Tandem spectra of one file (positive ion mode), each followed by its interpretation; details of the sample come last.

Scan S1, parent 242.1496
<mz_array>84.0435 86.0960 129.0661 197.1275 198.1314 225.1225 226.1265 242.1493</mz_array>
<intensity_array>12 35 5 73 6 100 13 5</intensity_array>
Tentatively CC(C)CC1NC(=O)C(CCC(N)=O)NC1=O or a related isomer (C11H19N3O3, [M+H]+). Likely class: Carboxylic acids and derivatives. (p = 0.63). Eluted at 1.1 min.
Peak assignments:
- 84.0435 C4H6NO+
- 86.0960 C5H12N+
- 129.0661 C5H9N2O2+
- 197.1275 C10H17N2O2+ (loss of CH3NO)
- 225.1225 C11H17N2O3+ (loss of NH3)
- 242.1493 precursor
Structure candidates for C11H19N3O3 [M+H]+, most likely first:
- 63% CC(C)CC1NC(=O)C(CCC(N)=O)NC1=O
- 3% 3-(5-butan-2-yl-3,6-dioxopiperazin-2-yl)propanamide, CCC(C)C1NC(=O)C(CCC(N)=O)NC1=O (in silico)
- 34% not listed

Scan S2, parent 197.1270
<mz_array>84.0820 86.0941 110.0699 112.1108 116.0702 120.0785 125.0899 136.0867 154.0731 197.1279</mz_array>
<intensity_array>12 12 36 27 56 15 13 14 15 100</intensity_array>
[M+H]+ of C10H16N2O2; best candidate, uncertain: Fasoracetam, O=C1CCC(C(=O)N2CCCCC2)N1. This scan alone may not settle the call. (p = 0.54). Eluted at 1.1 min.
Peak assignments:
- 84.0820 C5H10N+
- 112.1108 C7H14N+ (loss of C3H3NO2)
- 116.0702 C5H10NO2+ (loss of C5H7N)
- 197.1279 precursor
Structure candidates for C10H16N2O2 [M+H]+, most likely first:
- 54% Fasoracetam, O=C1CCC(C(=O)N2CCCCC2)N1
- 46% not listed

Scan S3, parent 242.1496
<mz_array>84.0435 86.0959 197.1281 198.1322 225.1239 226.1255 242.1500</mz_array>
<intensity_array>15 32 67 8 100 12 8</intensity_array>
Tentatively CC(C)CC1NC(=O)C(CCC(N)=O)NC1=O or a related isomer (C11H19N3O3, [M+H]+). (p = 0.63). Eluted at 1.1 min.
Peak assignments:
- 84.0435 C4H6NO+
- 86.0959 C5H12N+
- 197.1281 C10H17N2O2+ (loss of CH3NO)
- 225.1239 C11H17N2O3+ (loss of NH3)
- 242.1500 precursor
Structure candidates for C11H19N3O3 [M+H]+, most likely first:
- 63% CC(C)CC1NC(=O)C(CCC(N)=O)NC1=O
- 3% 3-(5-butan-2-yl-3,6-dioxopiperazin-2-yl)propanamide, CCC(C)C1NC(=O)C(CCC(N)=O)NC1=O (in silico)
- 34% not listed

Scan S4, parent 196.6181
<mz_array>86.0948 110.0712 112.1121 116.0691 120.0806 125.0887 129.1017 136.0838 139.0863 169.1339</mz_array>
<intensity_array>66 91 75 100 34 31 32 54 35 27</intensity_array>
Unknown. Eluted at 1.1 min.

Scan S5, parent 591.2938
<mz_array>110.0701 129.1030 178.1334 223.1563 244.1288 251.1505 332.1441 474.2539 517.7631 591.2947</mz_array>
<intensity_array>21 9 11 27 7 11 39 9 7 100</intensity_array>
No annotation. Eluted at 1.2 min.

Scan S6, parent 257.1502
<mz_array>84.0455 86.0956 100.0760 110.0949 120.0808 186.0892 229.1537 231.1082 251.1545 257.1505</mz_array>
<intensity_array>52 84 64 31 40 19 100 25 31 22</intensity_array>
Ion formula probably C12H21N2O4+. (p = 0.68). Eluted at 1.2 min.
Peak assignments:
- 84.0455 C4H6NO+
- 86.0956 C5H12N+
- 100.0760 C5H10NO+
- 110.0949 C7H12N+
- 120.0808 C8H10N+
- 186.0892 C12H12NO+ (loss of H9NO3)
- 229.1537 C11H21N2O3+ (loss of CO)
- 257.1505 precursor

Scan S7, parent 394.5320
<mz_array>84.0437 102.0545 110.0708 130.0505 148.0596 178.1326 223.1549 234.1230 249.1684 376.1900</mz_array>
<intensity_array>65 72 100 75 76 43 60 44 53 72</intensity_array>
By mass alone: 102.0545 C4H8NO2+. Eluted at 1.2 min.

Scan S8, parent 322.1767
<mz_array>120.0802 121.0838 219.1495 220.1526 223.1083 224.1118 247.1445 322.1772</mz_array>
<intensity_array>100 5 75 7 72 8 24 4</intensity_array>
Likely Val-Phe-Gly, CC(C)C(N)C(=O)NC(Cc1ccccc1)C(=O)NCC(=O)O or a close isomer (C16H23N3O4, [M+H]+). (p = 0.79). Eluted at 1.2 min.
Peak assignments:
- 120.0802 C8H10N+
- 219.1495 C13H19N2O+
- 223.1083 C11H15N2O3+ (loss of C5H9NO)
- 247.1445 C14H19N2O2+ (loss of C2H5NO2)
- 322.1772 precursor
Structure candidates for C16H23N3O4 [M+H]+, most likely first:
- 79% Val-Phe-Gly, CC(C)C(N)C(=O)NC(Cc1ccccc1)C(=O)NCC(=O)O
- 21% not listed

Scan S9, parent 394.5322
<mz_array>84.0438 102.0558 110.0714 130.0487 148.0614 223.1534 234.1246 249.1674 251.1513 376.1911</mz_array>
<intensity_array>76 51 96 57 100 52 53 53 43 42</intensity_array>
By mass alone: 102.0558 C4H8NO2+. Eluted at 1.2 min.

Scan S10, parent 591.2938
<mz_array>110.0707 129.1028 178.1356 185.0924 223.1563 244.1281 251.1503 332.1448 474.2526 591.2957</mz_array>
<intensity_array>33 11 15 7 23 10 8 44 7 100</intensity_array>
Unassigned. Eluted at 1.2 min.

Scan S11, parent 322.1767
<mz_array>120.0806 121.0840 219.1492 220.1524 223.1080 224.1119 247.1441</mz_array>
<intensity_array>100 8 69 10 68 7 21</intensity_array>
Likely Val-Phe-Gly, CC(C)C(N)C(=O)NC(Cc1ccccc1)C(=O)NCC(=O)O or a close isomer (C16H23N3O4, [M+H]+). Likely class: Polypeptides. (p = 0.79). Eluted at 1.2 min.
Peak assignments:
- 120.0806 C8H10N+
- 219.1492 C13H19N2O+
- 223.1080 C11H15N2O3+ (loss of C5H9NO)
- 247.1441 C14H19N2O2+ (loss of C2H5NO2)
Structure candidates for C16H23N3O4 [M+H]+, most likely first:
- 79% Val-Phe-Gly, CC(C)C(N)C(=O)NC(Cc1ccccc1)C(=O)NCC(=O)O
- 21% not listed

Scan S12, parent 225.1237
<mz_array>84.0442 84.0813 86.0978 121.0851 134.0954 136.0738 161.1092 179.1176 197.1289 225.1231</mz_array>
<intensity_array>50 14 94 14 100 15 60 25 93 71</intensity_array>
Ion formula probably C11H17N2O3+. (p = 0.83). Eluted at 1.2 min.
Peak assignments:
- 84.0442 C4H6NO+
- 84.0813 C5H10N+
- 86.0978 C5H12N+
- 121.0851 C5H13O3+
- 134.0954 C9H12N+ (loss of C2H5NO3)
- 136.0738 C8H10NO+ (loss of C3H7NO2)
- 179.1176 C10H15N2O+ (loss of CH2O2)
- 197.1289 C10H17N2O2+ (loss of CO)
- 225.1231 precursor
Structure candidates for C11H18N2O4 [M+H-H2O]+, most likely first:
- 10% Pyroglutamylleucine, CC(C)CC(NC(=O)C1CCC(=O)N1)C(=O)O
- 90% not listed

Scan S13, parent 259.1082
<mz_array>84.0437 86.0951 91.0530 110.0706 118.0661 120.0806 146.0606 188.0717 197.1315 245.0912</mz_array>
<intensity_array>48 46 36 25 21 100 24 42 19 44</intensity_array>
Likely formula C14H14N2O3 ([M+H]+, ion C14H15N2O3+). This scan alone may not settle the call. (p = 0.73). Eluted at 1.2 min.
Peak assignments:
- 84.0437 C4H6NO+
- 91.0530 C7H7+
- 118.0661 C8H8N+
- 120.0806 C8H10N+
- 146.0606 C9H8NO+
- 188.0717 C11H10NO2+ (loss of C3H5NO)
- 245.0912 C13H13N2O3+ (loss of CH2)

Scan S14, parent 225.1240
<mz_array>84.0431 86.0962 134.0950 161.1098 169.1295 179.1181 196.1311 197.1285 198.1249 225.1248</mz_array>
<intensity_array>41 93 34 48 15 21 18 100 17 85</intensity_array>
Ion formula probably C11H17N2O3+. (p = 0.71). Eluted at 1.2 min.
Peak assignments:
- 84.0431 C4H6NO+
- 86.0962 C5H12N+
- 134.0950 C9H12N+ (loss of C2H5NO3)
- 179.1181 C10H15N2O+ (loss of CH2O2)
- 197.1285 C10H17N2O2+ (loss of CO)
- 225.1248 precursor
Structure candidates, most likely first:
- 14% Pyroglutamylleucine, CC(C)CC(NC(=O)C1CCC(=O)N1)C(=O)O as [M+H-H2O]+
- 7% Cn1cnc(C2(C(=O)O)CCC(O)CC2)c1 as [M+H]+
- 79% not listed

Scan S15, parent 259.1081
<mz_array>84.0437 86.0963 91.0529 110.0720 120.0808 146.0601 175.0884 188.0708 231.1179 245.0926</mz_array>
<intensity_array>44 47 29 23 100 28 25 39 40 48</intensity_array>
Likely formula C14H14N2O3 ([M+H]+, ion C14H15N2O3+). This scan alone may not settle the call. (p = 0.73). Eluted at 1.2 min.
Peak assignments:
- 84.0437 C4H6NO+
- 91.0529 C7H7+
- 120.0808 C8H10N+
- 146.0601 C9H8NO+
- 188.0708 C11H10NO2+ (loss of C3H5NO)
- 245.0926 C13H13N2O3+ (loss of CH2)

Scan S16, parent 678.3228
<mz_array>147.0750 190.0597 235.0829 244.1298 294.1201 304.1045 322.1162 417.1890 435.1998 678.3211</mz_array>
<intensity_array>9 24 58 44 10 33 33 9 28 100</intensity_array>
Ion formula probably C29H44N9O10+. (p = 0.84). Eluted at 1.2 min.

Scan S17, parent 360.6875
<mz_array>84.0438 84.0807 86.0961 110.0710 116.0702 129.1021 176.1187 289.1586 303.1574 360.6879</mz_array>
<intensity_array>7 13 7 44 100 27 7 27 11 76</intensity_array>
By mass alone: 116.0702 C5H10NO2+, 86.0961 C5H12N+, 84.0807 C5H10N+. Eluted at 1.2 min.

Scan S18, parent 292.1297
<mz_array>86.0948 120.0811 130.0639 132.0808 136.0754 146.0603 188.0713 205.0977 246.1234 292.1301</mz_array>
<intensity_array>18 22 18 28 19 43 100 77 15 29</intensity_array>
Likely NC(CO)C(=O)NC(Cc1c[nH]c2ccccc12)C(=O)O or a close isomer (C14H17N3O4, [M+H]+). (p = 0.72). Eluted at 1.3 min.
Peak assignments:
- 86.0948 C5H12N+
- 120.0811 C8H10N+
- 130.0639 C9H8N+
- 132.0808 C9H10N+
- 136.0754 C8H10NO+
- 146.0603 C9H8NO+
- 188.0713 C11H10NO2+
- 205.0977 C11H13N2O2+ (loss of C3H5NO2)
- 246.1234 C13H16N3O2+ (loss of CH2O2)
- 292.1301 precursor
Structure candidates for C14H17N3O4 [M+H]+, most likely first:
- 72% NC(CO)C(=O)NC(Cc1c[nH]c2ccccc12)C(=O)O
- 4% NC(COC(=O)C(N)Cc1c[nH]c2ccccc12)C(=O)O
- 24% not listed

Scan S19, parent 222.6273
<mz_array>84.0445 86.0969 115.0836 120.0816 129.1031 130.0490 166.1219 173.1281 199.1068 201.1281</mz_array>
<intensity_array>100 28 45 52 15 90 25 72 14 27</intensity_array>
Not annotated. Eluted at 1.3 min.

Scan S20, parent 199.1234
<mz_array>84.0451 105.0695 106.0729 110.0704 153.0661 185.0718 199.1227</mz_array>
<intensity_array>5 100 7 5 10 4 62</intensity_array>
Likely formula C13H14N2 ([M+H]+, ion C13H15N2+). This scan alone may not settle the call. (p = 0.81). Eluted at 1.3 min.
Peak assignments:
- 105.0695 C8H9+ (loss of C5H6N2)
- 199.1227 precursor

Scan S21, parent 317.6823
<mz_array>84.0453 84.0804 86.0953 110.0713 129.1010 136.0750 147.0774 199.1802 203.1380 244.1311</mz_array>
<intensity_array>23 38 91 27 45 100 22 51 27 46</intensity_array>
By mass alone: 86.0953 C5H12N+, 84.0804 C5H10N+, 84.0453 C4H6NO+. Commonly read as 86.0953 (leucine or isoleucine immonium), 84.0804 (lysine or pipecolate immonium), 84.0453 (glutamate or glutamine fragment), though other structures fit. Eluted at 1.3 min.

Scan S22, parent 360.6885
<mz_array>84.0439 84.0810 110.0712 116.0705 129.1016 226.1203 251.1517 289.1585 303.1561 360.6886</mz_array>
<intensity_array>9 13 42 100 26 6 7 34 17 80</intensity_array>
By mass alone: 116.0705 C5H10NO2+, 84.0810 C5H10N+. Eluted at 1.3 min.

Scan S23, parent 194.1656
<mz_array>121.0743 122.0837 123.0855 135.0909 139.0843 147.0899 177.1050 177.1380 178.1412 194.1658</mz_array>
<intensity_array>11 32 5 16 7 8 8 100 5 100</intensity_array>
Likely formula C11H19N3 ([M+H]+, ion C11H20N3+). This scan alone may not settle the call. (p = 0.87). Eluted at 1.3 min.
Peak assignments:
- 121.0743 C7H9N2+ (loss of C4H11N)
- 135.0909 C8H11N2+ (loss of C3H9N)
- 177.1380 C11H17N2+ (loss of NH3)
- 194.1658 precursor

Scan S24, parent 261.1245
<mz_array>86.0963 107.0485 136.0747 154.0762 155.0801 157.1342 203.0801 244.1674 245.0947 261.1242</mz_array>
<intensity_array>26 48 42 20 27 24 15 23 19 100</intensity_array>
Likely cyclo(tyrosyl-prolyl), O=C1NC(Cc2ccc(O)cc2)C(=O)N2CCCC12 or a close isomer (C14H16N2O3, [M+H]+). Likely class: Carboxylic acids and derivatives. (p = 0.79). Eluted at 1.3 min.
Peak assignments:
- 86.0963 C5H12N+
- 107.0485 C7H7O+
- 136.0747 C8H10NO+
- 155.0801 C7H11N2O2+
- 203.0801 C11H11N2O2+ (loss of C3H6O)
- 261.1242 precursor
Structure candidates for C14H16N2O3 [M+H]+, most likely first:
- 79% cyclo(tyrosyl-prolyl), O=C1NC(Cc2ccc(O)cc2)C(=O)N2CCCC12
- 6% O=C1NC2CCCN(C2=O)C1Cc1ccc(O)cc1
- 15% not listed

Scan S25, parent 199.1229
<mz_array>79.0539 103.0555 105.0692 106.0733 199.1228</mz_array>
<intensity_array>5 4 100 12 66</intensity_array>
Composition C13H15N2+; not identified further. This scan alone may not settle the call. (p = 0.97). Eluted at 1.3 min.
Peak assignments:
- 79.0539 C6H7+
- 103.0555 C8H7+ (loss of C5H8N2)
- 105.0692 C8H9+ (loss of C5H6N2)
- 199.1228 precursor
Structure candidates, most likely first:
- 40% 1-[(3-methylphenyl)methyl]pyridin-1-ium-2-amine, Cc1cccc(C[n+]2ccccc2N)c1 as [M]+
- 11% 1-[(3-methylphenyl)methyl]pyridin-4-imine, Cc1cccc(Cn2ccc(=N)cc2)c1 as [M+H]+
- 7% 1-[(2-methylphenyl)methyl]pyridin-4-imine, Cc1ccccc1Cn1ccc(=N)cc1 as [M+H]+
- 42% not listed

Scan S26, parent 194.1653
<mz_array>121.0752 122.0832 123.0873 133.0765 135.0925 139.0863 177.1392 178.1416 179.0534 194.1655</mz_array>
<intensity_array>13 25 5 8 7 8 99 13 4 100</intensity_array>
Likely formula C11H19N3 ([M+H]+, ion C11H20N3+). (p = 0.87). Eluted at 1.3 min.
Peak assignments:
- 121.0752 C7H9N2+ (loss of C4H11N)
- 135.0925 C8H11N2+ (loss of C3H9N)
- 177.1392 C11H17N2+ (loss of NH3)
- 194.1655 precursor

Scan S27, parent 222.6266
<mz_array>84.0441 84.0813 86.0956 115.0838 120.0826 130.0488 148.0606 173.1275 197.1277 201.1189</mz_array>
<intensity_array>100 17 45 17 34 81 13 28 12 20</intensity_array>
Not annotated. Eluted at 1.3 min.

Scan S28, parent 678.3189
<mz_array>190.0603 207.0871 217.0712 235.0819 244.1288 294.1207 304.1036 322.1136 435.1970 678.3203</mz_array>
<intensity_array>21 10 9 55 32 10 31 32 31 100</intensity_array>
Ion formula probably C29H44N9O10+. (p = 0.84). Eluted at 1.3 min.
Peak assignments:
- 190.0603 C9H8N3O2+
- 678.3203 precursor

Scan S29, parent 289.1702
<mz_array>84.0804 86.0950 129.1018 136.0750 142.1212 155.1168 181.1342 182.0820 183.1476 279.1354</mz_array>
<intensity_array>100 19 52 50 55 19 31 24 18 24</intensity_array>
By mass alone: 86.0950 C5H12N+, 84.0804 C5H10N+. Commonly read as 86.0950 (leucine or isoleucine immonium), 84.0804 (lysine or pipecolate immonium), though other structures fit. Eluted at 1.3 min.

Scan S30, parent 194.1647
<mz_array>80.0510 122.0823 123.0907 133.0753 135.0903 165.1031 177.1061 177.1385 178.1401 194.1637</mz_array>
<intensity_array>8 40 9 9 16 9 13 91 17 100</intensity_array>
Likely formula C11H19N3 ([M+H]+, ion C11H20N3+). (p = 0.89). Eluted at 1.3 min.
Peak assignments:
- 123.0907 C7H11N2+ (loss of C4H9N)
- 135.0903 C8H11N2+ (loss of C3H9N)
- 177.1385 C11H17N2+ (loss of NH3)
- 194.1637 precursor

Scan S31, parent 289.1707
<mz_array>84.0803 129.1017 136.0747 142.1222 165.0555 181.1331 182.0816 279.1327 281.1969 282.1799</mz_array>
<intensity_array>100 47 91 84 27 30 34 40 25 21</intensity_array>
By mass alone: 84.0803 C5H10N+. Commonly read as 84.0803 (lysine or pipecolate immonium), though other structures fit. Eluted at 1.3 min.

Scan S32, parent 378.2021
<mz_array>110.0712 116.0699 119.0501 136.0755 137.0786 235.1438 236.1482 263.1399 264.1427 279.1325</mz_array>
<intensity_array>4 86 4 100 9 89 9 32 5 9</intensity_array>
Tentatively Tyr-Val-Pro, CC(C)C(NC(=O)C(N)Cc1ccc(O)cc1)C(=O)N1CCCC1C(=O)O or a related isomer (C19H27N3O5, [M+H]+). (p = 0.52). Eluted at 1.3 min.
Peak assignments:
- 110.0712 C5H8N3+
- 116.0699 C5H10NO2+
- 119.0501 C8H7O+
- 136.0755 C8H10NO+
- 235.1438 C13H19N2O2+
- 263.1399 C14H19N2O3+
- 279.1325 C14H19N2O4+ (loss of C5H9NO)
Structure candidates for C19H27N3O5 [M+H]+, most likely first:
- 27% Val-Tyr-Pro, CC(C)C(N)C(=O)NC(Cc1ccc(O)cc1)C(=O)N1CCCC1C(=O)O
- 20% Tyr-Val-Pro, CC(C)C(NC(=O)C(N)Cc1ccc(O)cc1)C(=O)N1CCCC1C(=O)O
- 53% not listed

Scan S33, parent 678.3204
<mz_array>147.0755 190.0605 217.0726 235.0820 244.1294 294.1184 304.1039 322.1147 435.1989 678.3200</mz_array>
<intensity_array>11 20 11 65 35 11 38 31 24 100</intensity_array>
Ion formula probably C29H44N9O10+. (p = 0.84). Eluted at 1.3 min.
Peak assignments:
- 147.0755 C5H11N2O3+
- 190.0605 C9H8N3O2+
- 217.0726 C10H9N4O2+
- 678.3200 precursor

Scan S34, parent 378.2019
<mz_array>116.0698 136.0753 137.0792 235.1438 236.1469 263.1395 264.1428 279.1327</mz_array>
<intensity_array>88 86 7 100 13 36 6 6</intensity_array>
Tentatively Tyr-Val-Pro, CC(C)C(NC(=O)C(N)Cc1ccc(O)cc1)C(=O)N1CCCC1C(=O)O or a related isomer (C19H27N3O5, [M+H]+). Likely class: Carboxylic acids and derivatives. (p = 0.52). Eluted at 1.4 min.
Peak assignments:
- 116.0698 C5H10NO2+
- 136.0753 C8H10NO+
- 235.1438 C13H19N2O2+
- 263.1395 C14H19N2O3+
- 279.1327 C14H19N2O4+ (loss of C5H9NO)
Structure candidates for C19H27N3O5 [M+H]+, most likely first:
- 27% Val-Tyr-Pro, CC(C)C(N)C(=O)NC(Cc1ccc(O)cc1)C(=O)N1CCCC1C(=O)O
- 20% Tyr-Val-Pro, CC(C)C(NC(=O)C(N)Cc1ccc(O)cc1)C(=O)N1CCCC1C(=O)O
- 53% not listed

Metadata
Study organism: Escherichia coli
Mass spectrometer: maXis 4G
Run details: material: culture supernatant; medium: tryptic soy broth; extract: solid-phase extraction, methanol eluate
Dataset: AMG Bloom Attack
Tags: bacteria, cultures, bloom
